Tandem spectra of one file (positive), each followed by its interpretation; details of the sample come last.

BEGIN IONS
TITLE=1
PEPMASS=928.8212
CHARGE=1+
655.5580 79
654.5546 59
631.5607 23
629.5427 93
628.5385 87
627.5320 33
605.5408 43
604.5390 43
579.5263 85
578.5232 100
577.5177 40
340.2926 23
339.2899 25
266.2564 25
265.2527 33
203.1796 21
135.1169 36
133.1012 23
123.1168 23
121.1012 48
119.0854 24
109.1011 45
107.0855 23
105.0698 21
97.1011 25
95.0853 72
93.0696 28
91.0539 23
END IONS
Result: Ion formula C59H108NO6+; adduct and structure open. What was isolated is the M+2 isotope of that ion. It comes off at 27.8 min.

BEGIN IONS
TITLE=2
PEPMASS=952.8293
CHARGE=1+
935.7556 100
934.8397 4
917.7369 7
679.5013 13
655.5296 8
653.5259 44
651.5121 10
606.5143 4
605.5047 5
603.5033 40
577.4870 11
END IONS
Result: Ion formula C61H110NO6+; adduct and structure open. This scan alone may not settle the call. Much of the strong signal is not assigned to this ion. It comes off at 27.8 min.

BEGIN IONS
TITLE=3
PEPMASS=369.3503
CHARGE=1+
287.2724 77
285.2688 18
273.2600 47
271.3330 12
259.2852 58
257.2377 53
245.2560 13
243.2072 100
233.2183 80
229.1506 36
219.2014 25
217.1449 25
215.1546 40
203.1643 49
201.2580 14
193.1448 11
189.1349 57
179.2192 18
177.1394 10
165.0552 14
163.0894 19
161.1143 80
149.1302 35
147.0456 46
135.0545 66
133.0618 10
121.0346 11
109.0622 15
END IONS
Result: Tentative composition C27H45+. This scan alone may not settle the call. Much of the strong signal is not assigned to this ion. It comes off at 27.9 min.

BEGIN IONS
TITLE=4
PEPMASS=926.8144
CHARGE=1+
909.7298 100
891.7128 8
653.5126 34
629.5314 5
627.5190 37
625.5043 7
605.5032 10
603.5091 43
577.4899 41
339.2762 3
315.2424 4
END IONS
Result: Ion formula C59H108NO6+; adduct and structure open. This scan alone may not settle the call. Much of the strong signal is not assigned to this ion. It comes off at 27.9 min.

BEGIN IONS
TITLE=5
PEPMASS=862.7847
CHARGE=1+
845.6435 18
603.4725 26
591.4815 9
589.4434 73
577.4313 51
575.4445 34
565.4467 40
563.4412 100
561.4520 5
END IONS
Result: Ion formula C54H104NO6+; adduct and structure open. This scan alone may not settle the call. Much of the strong signal is not assigned to this ion. It comes off at 27.9 min.

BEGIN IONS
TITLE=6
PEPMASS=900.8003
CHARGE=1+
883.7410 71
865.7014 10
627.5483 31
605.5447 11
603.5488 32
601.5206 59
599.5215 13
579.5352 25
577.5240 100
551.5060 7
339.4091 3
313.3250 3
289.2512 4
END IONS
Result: Ion formula C57H106NO6+; adduct and structure open. It comes off at 27.9 min.

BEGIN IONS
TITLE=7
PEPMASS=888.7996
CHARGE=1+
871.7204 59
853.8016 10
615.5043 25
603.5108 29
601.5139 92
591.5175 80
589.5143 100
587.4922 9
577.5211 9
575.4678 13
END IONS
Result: Ion formula C56H106NO6+; adduct and structure open. It comes off at 27.9 min.

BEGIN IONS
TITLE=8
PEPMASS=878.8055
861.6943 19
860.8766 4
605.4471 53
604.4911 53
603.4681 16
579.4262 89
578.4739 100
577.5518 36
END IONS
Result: Tentative composition C55H106NO6+. What was isolated is the M+2 isotope of that ion. It comes off at 28.0 min.

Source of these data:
MS platform: LTQ Velos ETD
Sample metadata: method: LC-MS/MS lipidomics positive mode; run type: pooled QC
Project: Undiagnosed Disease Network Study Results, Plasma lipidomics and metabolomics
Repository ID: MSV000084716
